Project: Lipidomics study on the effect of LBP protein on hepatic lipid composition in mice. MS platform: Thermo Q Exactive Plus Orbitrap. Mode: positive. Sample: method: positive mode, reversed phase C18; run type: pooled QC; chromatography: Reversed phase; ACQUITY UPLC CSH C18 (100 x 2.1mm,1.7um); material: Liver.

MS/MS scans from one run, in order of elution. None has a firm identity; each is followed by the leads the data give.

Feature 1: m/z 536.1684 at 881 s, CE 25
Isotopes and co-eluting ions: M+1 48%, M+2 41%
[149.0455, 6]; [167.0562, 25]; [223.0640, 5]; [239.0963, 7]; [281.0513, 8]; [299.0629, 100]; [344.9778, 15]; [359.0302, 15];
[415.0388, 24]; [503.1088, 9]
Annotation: Likely siloxane background ion. Estimated probability 0.95.

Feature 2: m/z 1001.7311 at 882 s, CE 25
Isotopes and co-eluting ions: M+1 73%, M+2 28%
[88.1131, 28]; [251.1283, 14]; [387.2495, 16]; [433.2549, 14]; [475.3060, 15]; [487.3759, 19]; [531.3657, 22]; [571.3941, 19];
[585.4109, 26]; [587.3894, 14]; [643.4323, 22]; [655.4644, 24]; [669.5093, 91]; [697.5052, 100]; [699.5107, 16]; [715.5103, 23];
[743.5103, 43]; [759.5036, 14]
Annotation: Low-mass fragments fit 88.1131 C5H14N+. No confident formula. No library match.

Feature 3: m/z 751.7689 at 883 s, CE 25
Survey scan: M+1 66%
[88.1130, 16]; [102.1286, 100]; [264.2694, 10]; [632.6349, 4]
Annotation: Low-mass fragments fit 102.1286 C6H16N+, 88.1130 C5H14N+. Tentative formulas, best first: C48H99N2O3+ (57% of fragment height). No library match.

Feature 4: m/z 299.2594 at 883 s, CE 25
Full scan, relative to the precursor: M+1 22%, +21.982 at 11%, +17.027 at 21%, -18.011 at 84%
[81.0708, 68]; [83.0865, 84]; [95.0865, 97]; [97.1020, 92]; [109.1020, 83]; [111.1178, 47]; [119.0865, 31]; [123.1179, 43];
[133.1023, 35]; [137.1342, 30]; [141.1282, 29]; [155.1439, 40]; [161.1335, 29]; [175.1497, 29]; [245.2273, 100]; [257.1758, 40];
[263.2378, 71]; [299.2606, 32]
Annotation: Ion C18H35O3+, likely [M+H]+ of C18H34O3; structure open. Estimated probability 0.80.
Candidates for C18H34O3 [M+H]+, with the chance of each: FA 18:1+1O, CCCCCCCCC1OC1CCCCCCCC(=O)O, p=11%; 10-Oxooctadecanoic acid, CCCCCCCCC(=O)CCCCCCCCC(=O)O, p=5%; 12-Oxooctadecanoic acid, CCCCCCC(=O)CCCCCCCCCCC(=O)O, p=4%; none of these, p=80%
Peak assignments: 81.0708 = C6H9+; 83.0865 = C6H11+; 95.0865 = C7H11+; 97.1020 = C7H13+; 109.1020 = C8H13+; 111.1178 = C8H15+; 119.0865 = C9H11+; 123.1179 = C9H15+; 133.1023 = C10H13+; 137.1342 = C10H17+; 141.1282 = C9H17O+; 155.1439 = C10H19O+; 161.1335 = C12H17+; 299.2606 = C18H35O3+ (precursor)

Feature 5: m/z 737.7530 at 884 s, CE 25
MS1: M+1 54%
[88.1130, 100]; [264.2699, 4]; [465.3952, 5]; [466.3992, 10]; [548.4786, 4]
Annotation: Low-mass fragments fit 88.1130 C5H14N+. Tentative formulas, best first: C47H97N2O3+ (37% of fragment height). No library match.

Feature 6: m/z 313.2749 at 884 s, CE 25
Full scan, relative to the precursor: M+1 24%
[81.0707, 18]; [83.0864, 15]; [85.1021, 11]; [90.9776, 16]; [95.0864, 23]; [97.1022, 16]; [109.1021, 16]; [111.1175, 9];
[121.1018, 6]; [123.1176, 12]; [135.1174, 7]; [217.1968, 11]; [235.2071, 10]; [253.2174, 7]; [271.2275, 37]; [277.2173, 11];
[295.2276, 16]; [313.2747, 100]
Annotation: The ion is C19H37O3+. Estimated probability 0.99.
Peak assignments: 81.0707 = C6H9+; 83.0864 = C6H11+; 85.1021 = C6H13+; 95.0864 = C7H11+; 97.1022 = C7H13+; 109.1021 = C8H13+; 111.1175 = C8H15+; 123.1176 = C9H15+; 135.1174 = C10H15+; 217.1968 = C16H25+ (loss of C3H12O3); 235.2071 = C16H27O+ (loss of C3H10O2); 253.2174 = C16H29O2+ (loss of C3H8O); 313.2747 = C19H37O3+ (precursor)

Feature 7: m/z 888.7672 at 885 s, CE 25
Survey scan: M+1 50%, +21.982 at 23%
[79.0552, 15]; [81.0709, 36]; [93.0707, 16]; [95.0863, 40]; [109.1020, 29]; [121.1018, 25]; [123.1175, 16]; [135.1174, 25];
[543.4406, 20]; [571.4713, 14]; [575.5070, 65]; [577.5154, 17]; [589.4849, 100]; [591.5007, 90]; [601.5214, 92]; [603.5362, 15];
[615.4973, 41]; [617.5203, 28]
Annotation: The ion is C55H102NO7+. Likely class: Glycerolipids. Estimated probability 0.96.
Peak assignments: 79.0552 = C6H7+; 81.0709 = C6H9+; 93.0707 = C7H9+; 95.0863 = C7H11+; 109.1020 = C8H13+; 123.1175 = C9H15+; 135.1174 = C10H15+; 575.5070 = C37H67O4+; 591.5007 = C37H67O5+; 617.5203 = C39H69O5+

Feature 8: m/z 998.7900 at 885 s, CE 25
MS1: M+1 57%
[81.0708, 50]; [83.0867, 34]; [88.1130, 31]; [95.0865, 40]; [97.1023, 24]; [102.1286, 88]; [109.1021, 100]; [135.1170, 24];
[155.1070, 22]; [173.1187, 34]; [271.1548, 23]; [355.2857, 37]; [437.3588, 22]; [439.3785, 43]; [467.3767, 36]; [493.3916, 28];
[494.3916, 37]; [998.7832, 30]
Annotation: Ion formula probably C57H108NO12+. Estimated probability 0.59.
Peak assignments: 81.0708 = C6H9+; 83.0867 = C6H11+; 95.0865 = C7H11+; 97.1023 = C7H13+; 109.1021 = C8H13+; 135.1170 = C10H15+; 155.1070 = C9H15O2+; 173.1187 = C9H17O3+; 355.2857 = C21H39O4+; 467.3767 = C28H51O5+; 493.3916 = C30H53O5+; 998.7832 = C57H108NO12+ (precursor)

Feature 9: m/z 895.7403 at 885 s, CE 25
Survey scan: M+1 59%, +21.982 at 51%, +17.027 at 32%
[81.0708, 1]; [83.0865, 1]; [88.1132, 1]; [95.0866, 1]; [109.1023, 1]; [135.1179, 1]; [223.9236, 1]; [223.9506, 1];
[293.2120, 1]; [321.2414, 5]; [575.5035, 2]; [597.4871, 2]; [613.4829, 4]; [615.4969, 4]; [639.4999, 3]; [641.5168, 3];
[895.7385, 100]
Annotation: Ion formula probably C55H100NaO7+.
Peak assignments: 81.0708 = C6H9+; 83.0865 = C6H11+; 95.0866 = C7H11+; 109.1023 = C8H13+; 135.1179 = C10H15+; 293.2120 = C16H30NaO3+; 321.2414 = C18H34NaO3+; 575.5035 = C35H68NaO4+; 613.4829 = C37H66NaO5+; 639.4999 = C39H68NaO5+; 895.7385 = C55H100NaO7+ (precursor)

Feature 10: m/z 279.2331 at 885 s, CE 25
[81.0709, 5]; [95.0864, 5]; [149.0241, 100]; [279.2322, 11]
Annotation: The ion is C18H31O2+. Some main peaks are unassigned, so the spectrum may be mixed. The spectrum may be mixed.

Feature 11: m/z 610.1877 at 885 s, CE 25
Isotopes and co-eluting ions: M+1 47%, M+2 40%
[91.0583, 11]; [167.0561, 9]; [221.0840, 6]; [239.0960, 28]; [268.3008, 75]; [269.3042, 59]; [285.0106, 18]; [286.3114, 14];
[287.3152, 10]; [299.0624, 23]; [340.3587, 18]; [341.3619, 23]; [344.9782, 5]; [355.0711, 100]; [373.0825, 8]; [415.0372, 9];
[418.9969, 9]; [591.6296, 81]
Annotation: Likely siloxane background ion. This scan alone may not settle the call. Estimated probability 0.93.

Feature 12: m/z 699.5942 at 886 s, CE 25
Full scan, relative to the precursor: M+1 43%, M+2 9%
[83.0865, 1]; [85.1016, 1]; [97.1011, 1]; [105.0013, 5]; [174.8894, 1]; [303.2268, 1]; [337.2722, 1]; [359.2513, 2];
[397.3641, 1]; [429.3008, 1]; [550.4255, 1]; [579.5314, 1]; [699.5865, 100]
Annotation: Low-mass fragments fit 85.1016 C6H13+, 83.0865 C6H11+. No confident formula. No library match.

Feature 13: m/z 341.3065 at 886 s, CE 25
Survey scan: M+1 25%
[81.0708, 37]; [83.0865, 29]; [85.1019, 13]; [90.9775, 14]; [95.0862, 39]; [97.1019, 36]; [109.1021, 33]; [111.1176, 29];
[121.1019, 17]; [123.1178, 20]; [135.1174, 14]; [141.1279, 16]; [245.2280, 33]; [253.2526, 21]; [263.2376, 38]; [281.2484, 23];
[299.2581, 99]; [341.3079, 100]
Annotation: Ion C21H41O3+, likely [M+H]+ of C21H40O3; structure open. Estimated probability 0.84.
Peak assignments: 81.0708 = C6H9+; 83.0865 = C6H11+; 85.1019 = C6H13+; 95.0862 = C7H11+; 97.1019 = C7H13+; 109.1021 = C8H13+; 111.1176 = C8H15+; 123.1178 = C9H15+; 135.1174 = C10H15+; 141.1279 = C9H17O+; 245.2280 = C18H29+ (loss of C3H12O3); 341.3079 = C21H41O3+ (precursor)

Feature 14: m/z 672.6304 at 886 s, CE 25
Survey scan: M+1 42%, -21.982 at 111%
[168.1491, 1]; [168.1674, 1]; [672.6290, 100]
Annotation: The ion is C42H83NNaO3+. This ion alone may not settle the call.

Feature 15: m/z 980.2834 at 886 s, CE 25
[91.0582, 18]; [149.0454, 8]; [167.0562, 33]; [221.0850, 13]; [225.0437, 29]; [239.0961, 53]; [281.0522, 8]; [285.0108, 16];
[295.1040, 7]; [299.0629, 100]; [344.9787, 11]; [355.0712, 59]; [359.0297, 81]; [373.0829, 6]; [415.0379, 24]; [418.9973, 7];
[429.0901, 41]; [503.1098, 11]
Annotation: Likely siloxane background ion. Estimated probability 0.95.

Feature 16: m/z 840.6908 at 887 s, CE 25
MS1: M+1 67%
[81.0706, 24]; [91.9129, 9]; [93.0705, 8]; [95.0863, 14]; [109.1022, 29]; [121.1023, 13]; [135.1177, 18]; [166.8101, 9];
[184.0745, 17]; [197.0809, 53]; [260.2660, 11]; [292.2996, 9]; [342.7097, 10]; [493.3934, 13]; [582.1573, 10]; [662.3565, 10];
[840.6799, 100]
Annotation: Low-mass fragments fit 135.1177 C10H15+, 109.1022 C8H13+, 95.0863 C7H11+, 93.0705 C7H9+, 81.0706 C6H9+. No confident formula. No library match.

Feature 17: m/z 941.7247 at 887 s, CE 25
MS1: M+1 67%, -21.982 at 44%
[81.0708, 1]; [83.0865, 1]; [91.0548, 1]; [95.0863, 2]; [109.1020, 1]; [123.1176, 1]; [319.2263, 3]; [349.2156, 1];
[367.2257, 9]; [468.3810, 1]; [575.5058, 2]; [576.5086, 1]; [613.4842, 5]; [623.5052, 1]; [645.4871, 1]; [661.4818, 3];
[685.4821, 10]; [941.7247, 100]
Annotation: Low-mass fragments fit 123.1176 C9H15+, 109.1020 C8H13+, 95.0863 C7H11+, 91.0548 C7H7+, 83.0865 C6H11+, 81.0708 C6H9+. No confident formula. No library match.

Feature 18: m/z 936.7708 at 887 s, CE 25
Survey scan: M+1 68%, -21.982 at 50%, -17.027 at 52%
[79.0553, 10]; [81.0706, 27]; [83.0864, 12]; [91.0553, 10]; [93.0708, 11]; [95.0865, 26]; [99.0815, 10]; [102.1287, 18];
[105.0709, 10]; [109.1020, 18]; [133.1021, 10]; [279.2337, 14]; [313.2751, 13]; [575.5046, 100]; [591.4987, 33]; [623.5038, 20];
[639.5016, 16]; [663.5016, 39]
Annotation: Ion formula probably C59H102NO7+. Estimated probability 0.69.
Peak assignments: 79.0553 = C6H7+; 81.0706 = C6H9+; 83.0864 = C6H11+; 91.0553 = C7H7+; 93.0708 = C7H9+; 95.0865 = C7H11+; 99.0815 = C6H11O+; 105.0709 = C8H9+; 109.1020 = C8H13+; 133.1021 = C10H13+; 279.2337 = C18H31O2+; 313.2751 = C19H37O3+; 639.5016 = C41H67O5+; 663.5016 = C43H67O5+

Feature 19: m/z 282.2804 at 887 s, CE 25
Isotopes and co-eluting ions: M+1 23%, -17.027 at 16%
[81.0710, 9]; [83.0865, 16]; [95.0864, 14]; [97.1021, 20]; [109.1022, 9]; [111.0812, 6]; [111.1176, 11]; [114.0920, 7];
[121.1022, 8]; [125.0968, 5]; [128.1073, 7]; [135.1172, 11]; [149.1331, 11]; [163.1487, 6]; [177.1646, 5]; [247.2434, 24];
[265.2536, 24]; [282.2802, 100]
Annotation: The ion is C18H36NO+. Likely class: Fatty Acyls. Estimated probability 1.00.
Peak assignments: 81.0710 = C6H9+; 83.0865 = C6H11+; 95.0864 = C7H11+; 97.1021 = C7H13+; 109.1022 = C8H13+; 111.0812 = C7H11O+; 111.1176 = C8H15+; 114.0920 = C6H12NO+; 125.0968 = C8H13O+; 128.1073 = C7H14NO+; 135.1172 = C10H15+; 149.1331 = C11H17+; 247.2434 = C18H31+ (loss of H2O + NH3); 282.2802 = C18H36NO+ (precursor)

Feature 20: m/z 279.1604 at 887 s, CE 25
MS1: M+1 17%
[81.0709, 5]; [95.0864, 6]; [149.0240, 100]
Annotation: Ion C16H23O4+, likely [M+H]+ of C16H22O4; structure open. Likely class: Benzene and substituted derivatives. Estimated probability 0.97.
Candidates for C16H22O4 [M+H]+, with the chance of each: Dibutyl phthalate, CCCCOC(=O)c1ccccc1C(=O)OCCCC, p=30%; Diisobutyl phthalate, CC(C)COC(=O)c1ccccc1C(=O)OCC(C)C, p=7%; MEHP, CCCCC(CC)COC(=O)c1ccccc1C(=O)O, p=5%; none of these, p=58%
Peak assignments: 81.0709 = C6H9+; 95.0864 = C7H11+; 149.0240 = C8H5O3+

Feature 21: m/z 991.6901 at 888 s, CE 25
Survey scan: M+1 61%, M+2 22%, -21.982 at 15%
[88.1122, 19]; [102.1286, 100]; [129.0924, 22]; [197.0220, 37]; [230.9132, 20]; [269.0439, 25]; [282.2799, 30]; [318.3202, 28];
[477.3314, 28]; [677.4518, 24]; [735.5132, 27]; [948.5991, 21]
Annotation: Low-mass fragments fit 129.0924 C7H13O2+, 102.1286 C6H16N+, 88.1122 C5H14N+. No confident formula. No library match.

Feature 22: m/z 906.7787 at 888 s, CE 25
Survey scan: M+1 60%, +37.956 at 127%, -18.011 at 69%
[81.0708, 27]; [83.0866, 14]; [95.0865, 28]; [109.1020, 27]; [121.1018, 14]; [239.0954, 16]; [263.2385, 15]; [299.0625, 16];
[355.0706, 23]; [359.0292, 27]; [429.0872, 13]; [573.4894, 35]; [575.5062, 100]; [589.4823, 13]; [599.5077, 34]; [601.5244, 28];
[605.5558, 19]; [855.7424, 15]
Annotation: Ion C55H104NO8+, likely [M+NH4]+ of C55H100O8; structure open. Estimated probability 0.71.
Peak assignments: 81.0708 = C6H9+; 83.0866 = C6H11+; 95.0865 = C7H11+; 109.1020 = C8H13+; 239.0954 = C15H13NO2+•; 263.2385 = C18H31O+; 575.5062 = C37H67O4+; 601.5244 = C39H69O4+; 605.5558 = C39H73O4+

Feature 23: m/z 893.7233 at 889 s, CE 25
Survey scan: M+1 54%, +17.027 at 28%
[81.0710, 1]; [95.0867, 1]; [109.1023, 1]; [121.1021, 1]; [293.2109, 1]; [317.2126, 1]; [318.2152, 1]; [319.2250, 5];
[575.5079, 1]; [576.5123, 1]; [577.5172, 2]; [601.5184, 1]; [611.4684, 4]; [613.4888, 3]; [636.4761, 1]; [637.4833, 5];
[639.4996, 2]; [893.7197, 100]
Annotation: Low-mass fragments fit 109.1023 C8H13+, 95.0867 C7H11+, 81.0710 C6H9+. No confident formula. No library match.

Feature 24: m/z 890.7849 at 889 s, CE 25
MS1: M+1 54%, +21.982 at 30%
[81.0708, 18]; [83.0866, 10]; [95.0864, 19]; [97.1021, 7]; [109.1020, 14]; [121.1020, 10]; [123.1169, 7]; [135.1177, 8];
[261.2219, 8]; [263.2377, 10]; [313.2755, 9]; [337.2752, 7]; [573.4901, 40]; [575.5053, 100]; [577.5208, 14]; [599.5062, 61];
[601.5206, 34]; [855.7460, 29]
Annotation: The ion is C55H104NO7+.

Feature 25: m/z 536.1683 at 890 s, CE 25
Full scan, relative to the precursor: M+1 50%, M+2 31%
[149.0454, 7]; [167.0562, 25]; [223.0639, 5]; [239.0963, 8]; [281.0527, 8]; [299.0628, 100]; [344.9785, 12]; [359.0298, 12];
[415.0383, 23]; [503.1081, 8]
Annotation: Likely siloxane background ion. Estimated probability 0.95.
